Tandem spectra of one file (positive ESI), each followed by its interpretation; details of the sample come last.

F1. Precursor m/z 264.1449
# s [>40%]
200.129 [C10H18NO3+ loss of CH2O2 + H2O]
# m [10-40%]
182.118 [C10H16NO2+ loss of CH6O4], 228.122, 152.056 [C4H10NO5+], 131.059, 87.033, 86.097 [C5H12N+]
# w [<10%]
128.108 [C7H14NO+], 201.132, 84.083, 218.138, 165.103, 134.059, 98.095, 130.049, 183.119, 202.136, 135.095, 210.112, 190.081, 113.035, 229.126, 246.135
Best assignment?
Ion formula probably C11H22NO6+. This spectrum alone may not be enough to confirm it. (p = 0.81). RT = 21 s.
Ranked candidates for C11H21NO6 [M+H]+: CC(C)CC(NCC(=O)C(O)C(O)CO)C(=O)O, p=0.15; CC(C)CC(NCC1(O)OCC(O)C1O)C(=O)O (in silico), p=0.05; none of these, p=0.80

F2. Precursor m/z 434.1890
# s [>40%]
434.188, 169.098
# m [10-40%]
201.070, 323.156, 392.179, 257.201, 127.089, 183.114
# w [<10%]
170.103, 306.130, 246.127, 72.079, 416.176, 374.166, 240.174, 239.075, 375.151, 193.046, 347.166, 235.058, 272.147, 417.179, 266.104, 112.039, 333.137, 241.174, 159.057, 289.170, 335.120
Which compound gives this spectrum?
Precursor loses C2H2O to 392.179. Low-mass fragments fit 169.098 C8H13N2O2+, 112.039 C5H6NO2+. No confident formula. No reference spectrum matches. RT = 21 s

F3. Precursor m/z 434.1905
# s [>40%]
434.190 [C17H32N5O4S2+ precursor], 169.098 [C8H13N2O2+]
# m [10-40%]
201.069 [C8H13N2O2S+], 323.158 [C12H27N4O2S2+], 127.087 [C6H11N2O+], 272.143 [C12H22N3O2S+], 392.183, 159.061, 257.200, 235.057 [C8H15N2O2S2+], 416.181 [C17H30N5O3S2+ loss of H2O], 306.135
# w [<10%]
289.169, 374.174, 202.072, 198.159, 170.101, 112.112 [C7H14N+], 112.039 [C5H6NO2+], 72.080, 218.099, 116.072, 151.088 [C8H11N2O+], 215.084, 417.166, 146.165 [C7H20N3+], 155.120, 347.159 [C14H27N4O2S2+ loss of C3H5NO2], 129.141, 389.168 [C16H29N4O3S2+ loss of CH3NO], 193.047 [C6H13N2OS2+], 182.134, 307.131 [C16H23N2S2+], 281.196, 393.175, 377.156
Annotation?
Likely formula C17H31N5O4S2 ([M+H]+, ion C17H32N5O4S2+). A better scan would help confirm this. (p = 0.80). RT = 22 s

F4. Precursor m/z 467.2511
# s [>40%]
467.251 [C22H35N4O7+ precursor]
# m [10-40%]
362.208 [C19H28N3O4+], 318.218 [C18H28N3O2+], 425.238, 423.260 [C21H35N4O5+ loss of CO2]
# w [<10%]
363.209, 252.173 [C15H24O3+•], 380.225, 191.117, 426.244, 193.134 [C11H17N2O+], 381.245, 210.160 [C11H20N3O+], 449.237, 129.102 [C6H13N2O+], 421.251, 424.255, 253.175, 130.086 [C6H12NO2+], 274.193 [C16H24N3O+], 275.178, 181.048, 379.250, 84.082, 188.040, 359.101, 336.232, 120.080 [C8H10N+]
Annotation?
Ion formula probably C22H35N4O7+. (p = 0.58). RT = 150 s.
Ranked candidates for C22H34N4O7 [M+H]+: CC(=O)NC(CCCCN=c1ccn(CCCCC(NC(C)=O)C(=O)O)c(C)c1O)C(=O)O, p=0.23; none of these, p=0.77

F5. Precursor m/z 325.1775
# s [>40%]
325.176 [C16H25N2O5+ precursor]
# m [10-40%]
225.125 [C11H17N2O3+], 207.113 [C11H15N2O2+]
# w [<10%]
307.163, 226.128, 163.085, 125.076, 124.063 [C6H8N2O+•], 126.054, 84.082 [C5H10N+], 308.175, 208.120
Best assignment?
Likely formula C16H24N2O5 ([M+H]+, ion C16H25N2O5+). A better scan would help confirm this. (p = 0.72). RT = 164 s.
Ranked candidates for C16H24N2O5 [M+H]+: Z-DAP(BOC)-OL, CC(C)(C)OC(=O)NCC(CO)NC(=O)OCc1ccccc1, p=0.09; CC(C)(C)OC(=O)NC(CO)CNC(=O)OCc1ccccc1, p=0.06; none of these, p=0.85

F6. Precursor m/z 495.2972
# s [>40%]
495.297 [C28H39N4O4+ precursor]
# m [10-40%]
466.270 [C27H36N3O4+ loss of CH3N], 478.271 [C28H36N3O4+ loss of NH3], 155.118 [C8H15N2O+], 421.212
# w [<10%]
467.275, 452.255 [C26H34N3O4+ loss of C2H5N], 225.091, 112.113 [C7H14N+], 479.276, 350.178 [C22H24NO3+], 253.086, 100.076 [C5H10NO+], 271.096 [C14H13N3O3+•], 422.219, 453.257, 129.139 [C7H17N2+], 171.150 [C9H19N2O+], 213.091 [C14H13O2+], 324.160 [C20H22NO3+], 367.204 [C22H27N2O3+], 229.203 [C11H25N4O+], 438.239 [C25H32N3O4+ loss of C3H7N], 368.190, 84.081 [C5H10N+], 468.277, 169.135 [C9H17N2O+], 98.098, 212.175, 423.225, 156.123, 350.143, 369.185 [C26H25O2+], 454.254, 226.095, 424.225
Identity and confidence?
Likely formula C28H38N4O4 ([M+H]+, ion C28H39N4O4+). Class: Macrolactams. (p = 0.77). RT = 168 s.
Ranked candidates for C28H38N4O4 [M+H]+: O=C1CC2NCCCNCCCCN(CCCN1)C(=O)CCc1ccc(O)c(c1)Oc1ccc2cc1 (in silico), p=0.17; none of these, p=0.83

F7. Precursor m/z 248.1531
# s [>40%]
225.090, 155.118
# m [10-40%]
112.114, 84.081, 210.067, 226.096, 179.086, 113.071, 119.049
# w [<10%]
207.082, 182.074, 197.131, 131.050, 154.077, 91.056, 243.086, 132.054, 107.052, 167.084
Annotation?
Low-mass fragments fit 155.118 C8H15N2O+, 113.071 C5H9N2O+, 84.081 C5H10N+. Often a marker: 84.081 (lysine or pipecolate immonium); isomers are possible. No confident formula. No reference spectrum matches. RT = 169 s

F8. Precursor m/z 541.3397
# s [>40%]
191.071 [C11H11O3+], 541.338 [C30H45N4O5+ precursor]
# m [10-40%]
377.255 [C20H33N4O3+], 129.139 [C7H17N2+], 248.128 [C12H16N4O2+•], 112.112 [C7H14N+], 151.076 [C9H11O2+], 192.077, 362.245 [C20H32N3O3+]
# w [<10%]
247.143, 378.262, 155.119 [C8H15N2O+], 303.169, 360.225, 320.200, 319.207 [C23H27O+], 524.314 [C30H42N3O5+ loss of NH3], 351.274, 84.083, 206.117, 249.129, 120.080 [C8H10N+], 277.192 [C16H25N2O2+], 393.287 [C21H37N4O3+], 86.096 [C5H12N+], 147.112, 220.137, 379.273, 467.254, 191.032, 163.078
Best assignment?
Likely formula C30H44N4O5 ([M+H]+, ion C30H45N4O5+). (p = 0.88). RT = 173 s

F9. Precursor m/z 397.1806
# s [>40%]
234.149 [C14H20NO2+]
# m [10-40%]
176.109, 235.153, 216.139 [C14H18NO+], 192.139 [C12H18NO+], 148.077 [C9H10NO+]
# w [<10%]
217.142, 236.158, 158.071, 192.105
What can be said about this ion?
Ion formula probably C19H29N2O5S+. Class: Carboxylic acids and derivatives. (p = 0.81). RT = 219 s

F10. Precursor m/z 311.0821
# s [>40%]
156.077 [C6H10N3O2+ from *Nc1cc(OC)nc(OC)n1]
# m [10-40%]
156.012 [C6H6NO2S+ from *S(=O)(=O)c1ccc(N)cc1], 311.082 [C12H15N4O4S+ precursor], 108.044 [C6H6NO+], 245.105 [C12H13N4O2+ loss of H2O2S]
# w [<10%]
157.082, 154.063, 218.023 [C6H8N3O4S+ from *S(=O)(=O)Nc1cc(OC)nc(OC)n1], 92.051 [C6H6N+ from *c1ccc(N)cc1], 173.059, 230.084, 127.053, 107.051, 158.009
Which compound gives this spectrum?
Likely Sulfadimethoxine, COc1cc(NS(=O)(=O)c2ccc(N)cc2)nc(OC)n1 (C12H14N4O4S, [M+H]+). Class: Benzene and substituted derivatives. (p = 0.79). RT = 232 s.
Ranked candidates for C12H14N4O4S [M+H]+: Sulfadimethoxine, COc1cc(NS(=O)(=O)c2ccc(N)cc2)nc(OC)n1, p=0.79; sulphamoprine, COc1cc(OC)nc(NS(=O)(=O)c2ccc(N)cc2)n1, p=0.09; Sulfadoxine, COc1ncnc(NS(=O)(=O)c2ccc(N)cc2)c1OC, p=0.05; none of these, p=0.07

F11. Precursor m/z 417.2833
# s [>40%]
417.285 [C20H42NaO7+ precursor], 119.086 [C9H11+]
# w [<10%]
107.086 [C8H11+], 135.082, 120.089
Identity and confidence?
Ion formula probably C20H42NaO7+. This ion alone may not settle the call. (p = 0.69). RT = 350 s

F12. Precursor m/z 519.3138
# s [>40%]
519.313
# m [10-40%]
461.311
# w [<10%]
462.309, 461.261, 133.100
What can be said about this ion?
[M+Na]+ of C24H48O10; best candidate, uncertain: CCCCCCCCOCCOCCOCCOCCOCCOCCOCCOCC(=O)O. A better scan would help confirm this. (p = 0.52). RT = 353 s.
Ranked candidates for C24H48O10 [M+Na]+: CCCCCCCCOCCOCCOCCOCCOCCOCCOCCOCC(=O)O, p=0.52; none of these, p=0.48

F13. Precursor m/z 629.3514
# s [>40%]
629.353 [C30H54NaO12+ precursor]
# m [10-40%]
427.232 [C20H36NaO8+], 225.110 [C10H18NaO4+]
# w [<10%]
428.234, 559.271, 357.156 [C17H25O8+], 226.114, 429.244, 365.228, 367.208, 313.130, 409.216, 560.283, 357.282, 515.250
What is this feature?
Ion formula probably C30H54NaO12+. (p = 0.76). RT = 359 s

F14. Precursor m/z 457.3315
# s [>40%]
149.097 [C10H13O+], 189.163
# m [10-40%]
185.131, 187.148 [C14H19+], 233.154 [C15H21O2+], 231.139 [C15H19O2+], 175.149 [C13H19+], 145.102 [C11H13+], 161.133 [C12H17+], 439.323 [C29H43O3+ loss of H2O], 173.134 [C13H17+], 411.325, 119.087 [C9H11+], 159.117 [C12H15+], 193.160 [C13H21O+], 199.148 [C15H19+], 121.102 [C9H13+], 95.086 [C7H11+], 177.165 [C13H21+], 150.099, 201.164 [C15H21+], 421.309, 149.132, 217.159 [C15H21O+], 133.101 [C10H13+], 309.260 [C23H33+], 171.118 [C13H15+], 213.165 [C16H21+], 107.085 [C8H11+], 147.118, 393.314, 109.100, 135.119, 207.177, 245.156, 412.326
Annotation?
Likely formula C29H44O4 ([M+H]+, ion C29H45O4+). (p = 0.85). RT = 380 s.
Ranked candidates for C29H44O4 [M+H]+: 30-Norhederagenin, C=C1CCC2(C(=O)O)CCC3(C)C(=CCC4C5(C)CCC(O)C(C)(CO)C5CCC43C)C2C1, p=0.11; CC(C)=CCCC1=C2C(CC3(C)C2CC(O)C2C4(C)CCC(O)C(C)C4CCC23C)OC1=O, p=0.04; none of these, p=0.85

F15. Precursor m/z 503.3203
# s [>40%]
503.319 [C24H48NaO9+ precursor]
# m [10-40%]
445.318 [C24H45O7+ loss of H3NaO2]
# w [<10%]
501.297, 446.310
What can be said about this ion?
Likely formula C24H48O9 ([M+Na]+, ion C24H48NaO9+). (p = 0.80). RT = 399 s.
Ranked candidates for C24H48O9 [M+Na]+: CCCCCCCCCCOCCOCCOCCOCCOCCOCCOCC(=O)O, p=0.46; none of these, p=0.54

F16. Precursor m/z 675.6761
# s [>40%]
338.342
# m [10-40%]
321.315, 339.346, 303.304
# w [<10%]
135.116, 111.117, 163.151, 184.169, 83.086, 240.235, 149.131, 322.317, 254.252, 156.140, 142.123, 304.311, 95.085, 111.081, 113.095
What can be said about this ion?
Possibly a dimer of the ion at 338.342. Low-mass fragments fit 111.117 C8H15+. Ranked ion formulas (unconfirmed): C44H87N2O2+, score 0.21. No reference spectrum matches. RT = 554 s

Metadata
Organism or sample type: Mus musculus
Instrument: maXis
Time: post-injection day 5
Method: C18 UHPLC maXis positive
Material: fecal pellet
Treatment: control (no stimulation)
Latitude and longitude as deposited: 34.15 N, 118.14 W
Extract: 50% methanol
Genotype: TH-Cre
Data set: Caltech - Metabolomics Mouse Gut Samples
Keywords: mouse, fecal, cecum
